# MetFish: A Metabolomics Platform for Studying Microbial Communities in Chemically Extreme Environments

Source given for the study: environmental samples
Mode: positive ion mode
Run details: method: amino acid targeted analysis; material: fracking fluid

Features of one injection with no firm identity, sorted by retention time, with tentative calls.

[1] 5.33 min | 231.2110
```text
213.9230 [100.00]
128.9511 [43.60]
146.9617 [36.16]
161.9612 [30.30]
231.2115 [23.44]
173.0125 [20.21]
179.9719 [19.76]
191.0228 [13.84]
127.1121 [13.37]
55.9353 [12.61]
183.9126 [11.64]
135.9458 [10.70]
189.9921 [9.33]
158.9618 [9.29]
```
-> Best ion formula, uncertain: C17H27+. The call may need more than this one scan. Much of the strong signal is not assigned to this ion.

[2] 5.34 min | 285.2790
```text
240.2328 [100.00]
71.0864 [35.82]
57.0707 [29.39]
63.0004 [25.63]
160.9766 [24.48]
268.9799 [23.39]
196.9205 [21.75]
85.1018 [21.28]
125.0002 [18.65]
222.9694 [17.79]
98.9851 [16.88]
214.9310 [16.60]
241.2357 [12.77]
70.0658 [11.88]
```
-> Fragments with one fitting formula: 85.1018 C6H13+, 71.0864 C5H11+, 70.0658 C4H8N+, 57.0707 C4H9+. Formula: undetermined. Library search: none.

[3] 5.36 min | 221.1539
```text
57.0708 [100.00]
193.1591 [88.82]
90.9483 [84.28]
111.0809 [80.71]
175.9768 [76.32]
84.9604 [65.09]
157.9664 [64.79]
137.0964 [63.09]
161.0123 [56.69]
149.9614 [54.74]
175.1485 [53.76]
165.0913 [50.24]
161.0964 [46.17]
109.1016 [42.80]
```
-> Composition C14H21O2+; not identified further. Much of the strong signal is not assigned to this ion.

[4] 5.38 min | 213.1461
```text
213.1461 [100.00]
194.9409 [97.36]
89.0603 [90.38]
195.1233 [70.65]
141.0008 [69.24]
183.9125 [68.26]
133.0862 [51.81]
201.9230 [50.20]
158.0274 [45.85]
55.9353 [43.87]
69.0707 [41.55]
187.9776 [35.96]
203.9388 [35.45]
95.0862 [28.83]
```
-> Fragments with one fitting formula: 89.0603 C4H9O2+. Commonly read as 89.0603 (polyethylene glycol unit), though other structures fit. Formula: undetermined. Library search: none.

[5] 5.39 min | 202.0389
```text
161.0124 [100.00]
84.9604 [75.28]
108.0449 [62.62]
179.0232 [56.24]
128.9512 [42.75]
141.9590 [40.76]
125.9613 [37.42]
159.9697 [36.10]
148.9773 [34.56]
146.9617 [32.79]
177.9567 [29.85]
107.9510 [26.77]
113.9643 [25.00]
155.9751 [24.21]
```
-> Reads as inorganic or metal-containing ion.

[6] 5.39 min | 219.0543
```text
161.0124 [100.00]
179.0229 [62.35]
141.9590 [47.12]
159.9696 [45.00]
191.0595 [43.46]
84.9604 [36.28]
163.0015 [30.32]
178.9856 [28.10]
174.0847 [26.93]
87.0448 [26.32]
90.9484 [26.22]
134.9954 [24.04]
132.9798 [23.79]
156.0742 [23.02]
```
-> Losses from the precursor: CO to 191.0595. Fragments with one fitting formula: 87.0448 C4H7O2+. Formula: undetermined. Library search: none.

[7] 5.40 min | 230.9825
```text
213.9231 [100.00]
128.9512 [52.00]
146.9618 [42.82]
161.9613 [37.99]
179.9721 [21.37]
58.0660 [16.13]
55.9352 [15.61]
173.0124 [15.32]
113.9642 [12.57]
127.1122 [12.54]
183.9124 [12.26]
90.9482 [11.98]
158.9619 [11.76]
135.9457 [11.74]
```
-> Reads as inorganic or metal-containing ion.

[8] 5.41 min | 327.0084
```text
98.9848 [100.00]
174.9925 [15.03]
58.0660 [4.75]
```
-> Best ion formula, uncertain: C9H19Cl3O4P+. The call may need more than this one scan.

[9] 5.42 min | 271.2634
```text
240.2325 [100.00]
57.0708 [74.61] = C4H9+
87.0447 [62.01] = C4H7O2+ (C13H28 lost)
71.0863 [60.94] = C5H11+
103.0760 [46.80] = C5H11O2+ (C12H24 lost)
271.2632 [43.07] = C17H35O2+ precursor
85.1019 [36.06] = C6H13+ (C11H22O2 lost)
69.0707 [34.47] = C5H9+
83.0862 [24.87] = C6H11+ (C11H24O2 lost)
117.0915 [20.09] = C6H13O2+ (C11H22 lost)
95.0863 [19.13] = C7H11+ (C10H24O2 lost)
97.1019 [18.55] = C7H13+ (C10H22O2 lost)
89.0605 [17.48]
208.9843 [16.80]
```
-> C17H35O2+; most likely C17H34O2 as [M+H]+. No structure assigned.

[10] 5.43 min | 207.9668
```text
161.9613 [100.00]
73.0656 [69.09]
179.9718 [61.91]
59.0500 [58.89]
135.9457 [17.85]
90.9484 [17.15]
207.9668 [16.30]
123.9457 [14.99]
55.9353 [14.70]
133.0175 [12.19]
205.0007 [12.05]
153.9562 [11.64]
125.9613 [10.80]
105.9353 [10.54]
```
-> Reads as inorganic or metal-containing ion.

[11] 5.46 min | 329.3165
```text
268.2639 [100.00] = C17H34NO+ (C2H7NO lost)
98.9848 [23.61]
269.2674 [12.29]
```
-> [M+H]+ of C19H40N2O2; a weak lead is N,N-dimethyl-3-(tetradecanoylamino)propan-1-amine oxide, CCCCCCCCCCCCCC(=O)NCCC[N+](C)(C)[O-] or something close to it.
Candidates for C19H40N2O2 [M+H]+, with the chance of each: N,N-dimethyl-3-(tetradecanoylamino)propan-1-amine oxide, CCCCCCCCCCCCCC(=O)NCCC[N+](C)(C)[O-], p=57%; not listed, p=43%

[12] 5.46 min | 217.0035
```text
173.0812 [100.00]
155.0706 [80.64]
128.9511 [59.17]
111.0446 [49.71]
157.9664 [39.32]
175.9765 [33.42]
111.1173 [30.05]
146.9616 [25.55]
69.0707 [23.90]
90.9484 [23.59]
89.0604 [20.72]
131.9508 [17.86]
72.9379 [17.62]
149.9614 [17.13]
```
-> Reads as inorganic or metal-containing ion.

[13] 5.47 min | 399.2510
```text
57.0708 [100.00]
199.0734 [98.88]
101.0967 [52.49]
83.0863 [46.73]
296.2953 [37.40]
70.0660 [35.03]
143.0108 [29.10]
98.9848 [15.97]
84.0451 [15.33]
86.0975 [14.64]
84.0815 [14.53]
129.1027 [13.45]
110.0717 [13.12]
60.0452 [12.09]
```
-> Fragments with one fitting formula: 129.1027 C6H13N2O+, 110.0717 C5H8N3+, 101.0967 C6H13O+, 86.0975 C5H12N+, 84.0815 C5H10N+, 84.0451 C4H6NO+, 83.0863 C6H11+, 70.0660 C4H8N+, 60.0452 C2H6NO+, 57.0708 C4H9+. Commonly read as 84.0451 (glutamate or glutamine fragment), 70.0660 (proline immonium), though other structures fit. Formula: undetermined. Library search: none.

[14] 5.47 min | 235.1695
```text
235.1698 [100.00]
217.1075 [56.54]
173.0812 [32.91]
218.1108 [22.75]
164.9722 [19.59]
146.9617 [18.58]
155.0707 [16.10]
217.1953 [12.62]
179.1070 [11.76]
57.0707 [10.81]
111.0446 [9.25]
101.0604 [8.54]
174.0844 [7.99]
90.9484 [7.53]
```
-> C15H23O2+; most likely C15H22O2 as [M+H]+. No structure assigned. Much of the strong signal is not assigned to this ion.

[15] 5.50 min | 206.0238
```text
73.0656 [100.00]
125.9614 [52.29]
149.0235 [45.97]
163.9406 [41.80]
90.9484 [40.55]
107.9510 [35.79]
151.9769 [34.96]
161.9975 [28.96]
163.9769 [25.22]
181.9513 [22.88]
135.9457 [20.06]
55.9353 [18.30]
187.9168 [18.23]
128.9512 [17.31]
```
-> Reads as inorganic or metal-containing ion.

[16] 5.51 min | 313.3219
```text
268.2639 [100.00] = C17H34NO+ (C2H7N lost)
91.0549 [49.17] = C7H7+
313.3220 [27.81] = C19H41N2O+ precursor
149.0235 [20.92]
70.0660 [15.41] = C4H8N+
57.0707 [11.41] = C4H9+
269.2675 [11.22]
71.0862 [7.62] = C5H11+
86.0970 [7.26] = C5H12N+
84.0812 [6.48] = C5H10N+
84.0451 [5.18] = C4H6NO+
129.1027 [5.11] = C6H13N2O+ (C13H28 lost)
89.0601 [4.71]
69.0453 [4.21] = C3H5N2+
```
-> [M+H]+ of C19H40N2O; a weak lead is N-[3-(dimethylamino)propyl]tetradecanamide, CCCCCCCCCCCCCC(=O)NCCCN(C)C or something close to it.
Candidates for C19H40N2O [M+H]+, with the chance of each: N-[3-(dimethylamino)propyl]tetradecanamide, CCCCCCCCCCCCCC(=O)NCCCN(C)C, p=70%; not listed, p=30%

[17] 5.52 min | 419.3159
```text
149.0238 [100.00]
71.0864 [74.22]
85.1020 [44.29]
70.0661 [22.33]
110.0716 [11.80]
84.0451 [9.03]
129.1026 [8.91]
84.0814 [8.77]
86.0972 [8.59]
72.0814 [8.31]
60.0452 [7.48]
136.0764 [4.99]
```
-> Fragments with one fitting formula: 110.0716 C5H8N3+, 86.0972 C5H12N+, 85.1020 C6H13+, 84.0814 C5H10N+, 84.0451 C4H6NO+, 72.0814 C4H10N+, 71.0864 C5H11+, 70.0661 C4H8N+, 60.0452 C2H6NO+. Commonly read as 70.0661 (proline immonium), though other structures fit. Formula: undetermined. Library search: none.

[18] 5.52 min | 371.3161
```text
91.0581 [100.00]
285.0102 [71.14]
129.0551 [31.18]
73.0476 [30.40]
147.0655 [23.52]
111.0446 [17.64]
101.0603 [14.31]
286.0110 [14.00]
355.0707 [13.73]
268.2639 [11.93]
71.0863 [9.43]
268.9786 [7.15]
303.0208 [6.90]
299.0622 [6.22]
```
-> Composition C22H43O4+; not identified further. Much of the strong signal is not assigned to this ion.

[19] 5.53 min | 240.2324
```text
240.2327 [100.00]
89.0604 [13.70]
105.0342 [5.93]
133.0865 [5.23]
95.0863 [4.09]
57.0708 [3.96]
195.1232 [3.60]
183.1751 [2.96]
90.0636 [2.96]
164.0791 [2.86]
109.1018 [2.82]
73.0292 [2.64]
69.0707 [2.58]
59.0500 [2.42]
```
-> Best ion formula, uncertain: C15H30NO+. The call may need more than this one scan.

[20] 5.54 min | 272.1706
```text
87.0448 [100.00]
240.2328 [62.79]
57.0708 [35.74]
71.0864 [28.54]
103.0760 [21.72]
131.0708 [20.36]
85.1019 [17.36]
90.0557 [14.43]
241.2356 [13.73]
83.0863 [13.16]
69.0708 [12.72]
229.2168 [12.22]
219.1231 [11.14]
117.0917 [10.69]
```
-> Fragments with one fitting formula: 90.0557 C3H8NO2+, 87.0448 C4H7O2+, 85.1019 C6H13+, 83.0863 C6H11+, 71.0864 C5H11+, 69.0708 C5H9+, 57.0708 C4H9+. Formula: undetermined. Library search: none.

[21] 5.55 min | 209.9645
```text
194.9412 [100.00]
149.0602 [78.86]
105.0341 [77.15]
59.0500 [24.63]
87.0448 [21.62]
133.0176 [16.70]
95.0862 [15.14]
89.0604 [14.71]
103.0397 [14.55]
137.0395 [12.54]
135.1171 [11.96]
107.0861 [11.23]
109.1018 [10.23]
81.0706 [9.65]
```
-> Formula: undetermined. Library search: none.

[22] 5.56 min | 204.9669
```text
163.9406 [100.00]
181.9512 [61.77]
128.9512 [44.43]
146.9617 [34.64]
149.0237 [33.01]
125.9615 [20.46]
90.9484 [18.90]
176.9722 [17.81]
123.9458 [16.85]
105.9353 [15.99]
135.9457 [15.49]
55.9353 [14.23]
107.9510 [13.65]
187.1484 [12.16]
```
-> Reads as inorganic or metal-containing ion.

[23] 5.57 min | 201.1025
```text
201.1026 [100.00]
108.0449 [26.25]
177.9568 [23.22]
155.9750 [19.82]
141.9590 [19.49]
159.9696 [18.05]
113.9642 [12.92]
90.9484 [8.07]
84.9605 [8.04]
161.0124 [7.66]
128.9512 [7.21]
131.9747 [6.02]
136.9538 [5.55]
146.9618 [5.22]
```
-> Likely 4,4`-Oxydianiline, Nc1ccc(Oc2ccc(N)cc2)cc1 (C12H12N2O, [M+H]+).

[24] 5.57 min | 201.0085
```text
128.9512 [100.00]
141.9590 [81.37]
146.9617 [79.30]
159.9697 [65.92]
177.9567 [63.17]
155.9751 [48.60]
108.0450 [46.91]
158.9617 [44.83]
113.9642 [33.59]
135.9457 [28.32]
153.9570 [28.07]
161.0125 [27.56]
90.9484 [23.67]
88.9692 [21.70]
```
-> Reads as inorganic or metal-containing ion.

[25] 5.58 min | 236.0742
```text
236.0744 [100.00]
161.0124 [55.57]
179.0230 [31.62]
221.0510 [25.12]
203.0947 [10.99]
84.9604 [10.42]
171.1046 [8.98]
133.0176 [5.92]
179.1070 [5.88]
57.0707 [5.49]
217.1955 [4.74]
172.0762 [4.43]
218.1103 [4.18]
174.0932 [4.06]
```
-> Composition C12H14NO2S+; not identified further. This scan alone may not settle the call.

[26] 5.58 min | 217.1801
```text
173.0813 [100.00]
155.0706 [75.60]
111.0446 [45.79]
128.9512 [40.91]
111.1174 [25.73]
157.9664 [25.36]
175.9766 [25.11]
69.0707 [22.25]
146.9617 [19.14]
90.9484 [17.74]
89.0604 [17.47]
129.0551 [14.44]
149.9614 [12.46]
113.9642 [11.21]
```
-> C12H25O3+; most likely C12H24O3 as [M+H]+. No structure assigned. Much of the strong signal is not assigned to this ion.

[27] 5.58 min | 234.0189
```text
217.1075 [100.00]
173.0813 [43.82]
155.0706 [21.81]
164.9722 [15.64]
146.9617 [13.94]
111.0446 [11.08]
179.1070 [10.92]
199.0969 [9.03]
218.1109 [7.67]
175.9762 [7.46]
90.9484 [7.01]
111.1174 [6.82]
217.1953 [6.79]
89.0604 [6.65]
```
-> Formula: undetermined. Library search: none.

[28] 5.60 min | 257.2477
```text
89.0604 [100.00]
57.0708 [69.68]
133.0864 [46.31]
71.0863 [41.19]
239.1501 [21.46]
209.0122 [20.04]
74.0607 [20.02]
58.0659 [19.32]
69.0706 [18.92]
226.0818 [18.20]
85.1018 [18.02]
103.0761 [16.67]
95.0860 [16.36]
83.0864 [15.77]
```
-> Fragments with one fitting formula: 103.0761 C5H11O2+, 89.0604 C4H9O2+, 85.1018 C6H13+, 83.0864 C6H11+, 71.0863 C5H11+, 69.0706 C5H9+, 57.0708 C4H9+. Commonly read as 89.0604 (polyethylene glycol unit), though other structures fit. Formula: undetermined. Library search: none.

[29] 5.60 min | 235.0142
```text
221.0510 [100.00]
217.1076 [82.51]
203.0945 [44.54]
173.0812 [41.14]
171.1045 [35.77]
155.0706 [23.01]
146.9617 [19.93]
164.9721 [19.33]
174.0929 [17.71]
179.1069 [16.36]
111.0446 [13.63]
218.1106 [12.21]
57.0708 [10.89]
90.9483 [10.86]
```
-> Formula: undetermined. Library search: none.
